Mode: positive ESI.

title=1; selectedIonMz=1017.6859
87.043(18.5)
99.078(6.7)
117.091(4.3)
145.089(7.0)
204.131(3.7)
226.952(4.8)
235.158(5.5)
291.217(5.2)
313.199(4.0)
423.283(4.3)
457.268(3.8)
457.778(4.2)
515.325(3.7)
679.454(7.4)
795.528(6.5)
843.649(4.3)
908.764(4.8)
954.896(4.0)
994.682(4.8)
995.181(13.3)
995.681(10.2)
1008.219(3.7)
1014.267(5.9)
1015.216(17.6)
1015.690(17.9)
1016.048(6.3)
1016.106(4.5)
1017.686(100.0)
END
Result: Ion formula probably C58H97O14+. RT 613 s.

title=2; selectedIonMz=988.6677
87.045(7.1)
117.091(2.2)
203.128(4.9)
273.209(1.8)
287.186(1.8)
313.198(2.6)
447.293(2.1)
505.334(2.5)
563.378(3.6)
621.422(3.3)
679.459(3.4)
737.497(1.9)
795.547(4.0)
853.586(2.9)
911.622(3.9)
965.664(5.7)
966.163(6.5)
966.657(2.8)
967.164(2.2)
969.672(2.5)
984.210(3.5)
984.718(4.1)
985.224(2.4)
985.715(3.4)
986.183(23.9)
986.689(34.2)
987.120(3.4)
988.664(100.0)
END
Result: Small ions: 117.091 C6H13O2+, 87.045 C4H7O2+. No confident formula. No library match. RT 603 s.

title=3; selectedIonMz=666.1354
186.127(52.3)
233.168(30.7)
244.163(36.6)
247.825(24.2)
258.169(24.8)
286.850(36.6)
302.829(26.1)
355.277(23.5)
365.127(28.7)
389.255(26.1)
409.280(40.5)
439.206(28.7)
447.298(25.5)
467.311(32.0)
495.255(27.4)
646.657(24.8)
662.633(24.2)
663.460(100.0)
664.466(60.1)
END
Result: Likely inorganic or metal-containing ion. A better scan would help confirm this. (p = 0.71). RT 594 s.

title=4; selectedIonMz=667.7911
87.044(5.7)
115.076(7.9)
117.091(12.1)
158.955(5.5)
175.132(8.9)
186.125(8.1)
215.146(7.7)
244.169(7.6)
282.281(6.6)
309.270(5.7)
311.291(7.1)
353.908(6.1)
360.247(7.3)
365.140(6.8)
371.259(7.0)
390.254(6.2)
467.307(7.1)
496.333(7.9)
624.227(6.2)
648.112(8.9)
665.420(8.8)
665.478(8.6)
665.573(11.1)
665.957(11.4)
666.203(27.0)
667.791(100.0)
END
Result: Likely inorganic or metal-containing ion. A better scan would help confirm this. (p = 0.78). RT 594 s.

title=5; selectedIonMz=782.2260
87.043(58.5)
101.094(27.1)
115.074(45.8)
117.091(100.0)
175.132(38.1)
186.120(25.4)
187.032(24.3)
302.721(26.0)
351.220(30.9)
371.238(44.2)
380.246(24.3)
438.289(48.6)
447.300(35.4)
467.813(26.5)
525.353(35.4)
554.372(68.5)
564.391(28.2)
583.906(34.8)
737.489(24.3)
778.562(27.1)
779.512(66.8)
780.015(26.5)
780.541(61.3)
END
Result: Small ions: 117.091 C6H13O2+, 87.043 C4H7O2+. No confident formula. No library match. RT 596 s.

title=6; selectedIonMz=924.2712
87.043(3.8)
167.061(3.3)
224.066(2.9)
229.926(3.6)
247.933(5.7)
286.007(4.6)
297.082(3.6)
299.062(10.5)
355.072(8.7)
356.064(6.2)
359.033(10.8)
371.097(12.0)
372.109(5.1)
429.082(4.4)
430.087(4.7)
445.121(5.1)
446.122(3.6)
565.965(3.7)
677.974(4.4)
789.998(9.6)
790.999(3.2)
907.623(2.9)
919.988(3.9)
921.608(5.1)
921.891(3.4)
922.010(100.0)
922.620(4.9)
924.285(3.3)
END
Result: Likely siloxane background ion. A better scan would help confirm this. (p = 0.93). RT 594 s.

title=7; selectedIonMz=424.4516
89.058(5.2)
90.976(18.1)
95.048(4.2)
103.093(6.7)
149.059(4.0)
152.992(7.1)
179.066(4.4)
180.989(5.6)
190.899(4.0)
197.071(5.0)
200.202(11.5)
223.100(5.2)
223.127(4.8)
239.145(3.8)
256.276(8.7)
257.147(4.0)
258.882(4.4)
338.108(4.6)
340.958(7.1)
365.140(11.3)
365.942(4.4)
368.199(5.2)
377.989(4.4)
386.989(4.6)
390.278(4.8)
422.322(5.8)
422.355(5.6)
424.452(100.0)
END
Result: Ion formula probably C28H58NO+. A better scan would help confirm this. RT 596 s.

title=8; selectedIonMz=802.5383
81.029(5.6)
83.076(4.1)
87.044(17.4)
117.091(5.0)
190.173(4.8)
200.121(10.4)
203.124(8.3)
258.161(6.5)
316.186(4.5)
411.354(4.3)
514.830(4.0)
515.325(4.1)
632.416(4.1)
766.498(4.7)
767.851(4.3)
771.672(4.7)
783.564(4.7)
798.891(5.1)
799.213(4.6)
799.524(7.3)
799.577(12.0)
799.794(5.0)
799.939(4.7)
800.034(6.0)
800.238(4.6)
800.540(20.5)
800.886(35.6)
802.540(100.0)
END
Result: Small ions: 117.091 C6H13O2+, 87.044 C4H7O2+. No confident formula. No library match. RT 607 s.

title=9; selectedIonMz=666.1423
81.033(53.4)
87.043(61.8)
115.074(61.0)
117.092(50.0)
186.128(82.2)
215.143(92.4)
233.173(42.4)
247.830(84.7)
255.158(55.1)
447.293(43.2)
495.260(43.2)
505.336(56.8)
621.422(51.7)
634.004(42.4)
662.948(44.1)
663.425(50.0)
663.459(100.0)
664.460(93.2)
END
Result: Likely inorganic or metal-containing ion. A better scan would help confirm this. (p = 0.78). RT 595 s.

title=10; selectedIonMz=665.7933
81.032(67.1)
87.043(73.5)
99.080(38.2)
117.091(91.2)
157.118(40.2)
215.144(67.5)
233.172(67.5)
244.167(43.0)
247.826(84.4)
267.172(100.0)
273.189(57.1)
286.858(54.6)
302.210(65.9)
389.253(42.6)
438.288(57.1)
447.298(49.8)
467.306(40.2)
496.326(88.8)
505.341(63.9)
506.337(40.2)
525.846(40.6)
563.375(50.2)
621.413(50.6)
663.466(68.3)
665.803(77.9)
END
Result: Likely inorganic or metal-containing ion. A better scan would help confirm this. (p = 0.55). RT 607 s.

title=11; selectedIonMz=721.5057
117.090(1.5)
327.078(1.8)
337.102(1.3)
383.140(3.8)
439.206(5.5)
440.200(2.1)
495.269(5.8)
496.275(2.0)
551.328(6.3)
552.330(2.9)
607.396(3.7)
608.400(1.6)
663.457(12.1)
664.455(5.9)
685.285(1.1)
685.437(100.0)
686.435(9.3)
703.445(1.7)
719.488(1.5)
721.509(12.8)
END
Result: Ion formula probably C44H70N2O4P+. This ion alone may not settle the call. Some main peaks are unassigned, so the spectrum may be mixed. RT 617 s.

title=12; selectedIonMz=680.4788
87.042(4.2)
117.090(12.7)
175.134(6.3)
186.122(4.2)
251.044(8.5)
327.079(19.8)
337.106(16.2)
338.110(4.1)
363.172(4.0)
365.137(26.2)
366.137(4.4)
383.139(21.2) "C22H24O4P+"
384.145(3.9)
439.202(33.6) "C26H32O4P+"
440.209(7.7)
447.294(4.4)
495.265(43.0) "C30H40O4P+"
496.273(17.4) "C30H41O4P+•"
525.360(4.1)
551.326(37.8) "C34H48O4P+"
552.328(16.1)
607.385(28.6)
608.386(10.9)
663.454(100.0) "C42H64O4P+"
664.454(38.9)
665.451(6.5)
677.407(14.4)
678.417(4.6)
END
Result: Likely Tris(2,4-di-tert-butylphenyl)phosphate, CC(C)(C)c1ccc(OP(=O)(Oc2ccc(C(C)(C)C)cc2C(C)(C)C)Oc2ccc(C(C)(C)C)cc2C(C)(C)C)c(C(C)(C)C)c1 (C42H63O4P, [M+NH4]+). Likely class: Organic phosphoric acids and derivatives. (p = 0.75). RT 618 s.
Candidates for C42H63O4P [M+NH4]+, with the chance of each: Tris(2,4-di-tert-butylphenyl)phosphate, CC(C)(C)c1ccc(OP(=O)(Oc2ccc(C(C)(C)C)cc2C(C)(C)C)Oc2ccc(C(C)(C)C)cc2C(C)(C)C)c(C(C)(C)C)c1: 0.75; not listed: 0.25

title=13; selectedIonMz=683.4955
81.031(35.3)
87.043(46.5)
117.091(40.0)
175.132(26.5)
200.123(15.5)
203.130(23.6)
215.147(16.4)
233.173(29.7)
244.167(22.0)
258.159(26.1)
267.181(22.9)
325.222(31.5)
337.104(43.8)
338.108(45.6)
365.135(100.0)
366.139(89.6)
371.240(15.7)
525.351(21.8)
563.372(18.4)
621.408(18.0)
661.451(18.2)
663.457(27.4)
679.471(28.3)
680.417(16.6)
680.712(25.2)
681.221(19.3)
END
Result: Small ions: 117.091 C6H13O2+, 87.043 C4H7O2+. No confident formula. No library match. RT 613 s.

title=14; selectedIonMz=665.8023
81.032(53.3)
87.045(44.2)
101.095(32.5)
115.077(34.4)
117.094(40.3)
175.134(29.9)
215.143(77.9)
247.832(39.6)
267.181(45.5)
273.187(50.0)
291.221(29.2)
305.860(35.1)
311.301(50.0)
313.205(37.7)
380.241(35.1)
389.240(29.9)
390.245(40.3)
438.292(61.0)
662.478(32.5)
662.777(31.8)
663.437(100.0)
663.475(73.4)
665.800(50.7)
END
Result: Likely inorganic or metal-containing ion. A better scan would help confirm this. (p = 0.76). RT 594 s.

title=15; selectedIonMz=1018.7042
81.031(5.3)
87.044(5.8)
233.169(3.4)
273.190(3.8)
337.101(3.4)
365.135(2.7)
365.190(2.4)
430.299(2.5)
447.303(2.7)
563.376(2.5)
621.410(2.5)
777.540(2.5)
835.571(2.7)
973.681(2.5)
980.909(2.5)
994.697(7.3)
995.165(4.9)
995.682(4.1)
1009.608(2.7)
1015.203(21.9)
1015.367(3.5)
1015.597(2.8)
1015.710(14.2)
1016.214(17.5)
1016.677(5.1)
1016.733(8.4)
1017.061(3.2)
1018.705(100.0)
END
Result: Precursor loses CH3NO to 973.681. Small ions: 87.044 C4H7O2+. No confident formula. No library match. RT 612 s.

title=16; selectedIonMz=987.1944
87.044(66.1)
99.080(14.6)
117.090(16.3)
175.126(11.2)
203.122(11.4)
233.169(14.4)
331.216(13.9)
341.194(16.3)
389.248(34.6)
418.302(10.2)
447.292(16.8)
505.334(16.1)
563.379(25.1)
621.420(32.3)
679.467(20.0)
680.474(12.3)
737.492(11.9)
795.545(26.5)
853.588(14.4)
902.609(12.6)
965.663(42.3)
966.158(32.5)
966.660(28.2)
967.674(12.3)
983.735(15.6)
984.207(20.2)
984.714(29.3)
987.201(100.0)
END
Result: Small ions: 87.044 C4H7O2+. No confident formula. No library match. RT 603 s.

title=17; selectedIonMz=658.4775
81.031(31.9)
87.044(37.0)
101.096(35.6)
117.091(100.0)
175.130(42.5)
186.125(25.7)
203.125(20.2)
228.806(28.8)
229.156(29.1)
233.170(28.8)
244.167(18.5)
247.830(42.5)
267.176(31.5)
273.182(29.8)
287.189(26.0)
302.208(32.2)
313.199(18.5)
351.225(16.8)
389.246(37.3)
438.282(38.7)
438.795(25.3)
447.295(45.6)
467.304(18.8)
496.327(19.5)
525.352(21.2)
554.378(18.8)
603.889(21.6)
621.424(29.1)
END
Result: Small ions: 117.091 C6H13O2+, 101.096 C6H13O+, 87.044 C4H7O2+. No confident formula. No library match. RT 603 s.

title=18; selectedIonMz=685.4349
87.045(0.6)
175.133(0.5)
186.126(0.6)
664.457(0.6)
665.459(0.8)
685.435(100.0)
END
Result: Ion formula probably C42H63NaO4P+. This ion alone may not settle the call. RT 617 s.

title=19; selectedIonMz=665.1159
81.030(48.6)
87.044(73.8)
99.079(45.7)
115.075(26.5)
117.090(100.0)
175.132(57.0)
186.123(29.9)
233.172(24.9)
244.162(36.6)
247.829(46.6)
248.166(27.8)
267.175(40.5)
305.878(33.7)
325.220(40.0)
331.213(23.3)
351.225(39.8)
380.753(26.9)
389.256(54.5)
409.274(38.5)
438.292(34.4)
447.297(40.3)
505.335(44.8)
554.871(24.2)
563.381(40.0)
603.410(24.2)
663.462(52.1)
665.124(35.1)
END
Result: Small ions: 115.075 C6H11O2+, 87.044 C4H7O2+. No confident formula. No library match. RT 602 s.

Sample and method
Species: Homo sapiens
MS platform: maXis
Study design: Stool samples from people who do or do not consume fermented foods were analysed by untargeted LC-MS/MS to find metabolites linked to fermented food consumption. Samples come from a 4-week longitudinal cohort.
This injection: material: feces
Data set: Danone fermentation study
MassIVE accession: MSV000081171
